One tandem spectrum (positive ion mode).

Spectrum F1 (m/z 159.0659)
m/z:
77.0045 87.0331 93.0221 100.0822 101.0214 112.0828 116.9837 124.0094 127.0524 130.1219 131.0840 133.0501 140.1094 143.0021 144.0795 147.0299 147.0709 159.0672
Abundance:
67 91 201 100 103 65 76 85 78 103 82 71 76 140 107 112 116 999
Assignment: Ion formula probably C7H11O4+. May be an in-source fragment. Eluted at 3.0 min.

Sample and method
Species: Homo sapiens
Acquired on: maXis
Cesarean delivery: No
Clinical group: rotavirus vaccine non-responder
Extract: 90% ethanol
Material: stool
Treatment: antibiotic use: <1 week
Data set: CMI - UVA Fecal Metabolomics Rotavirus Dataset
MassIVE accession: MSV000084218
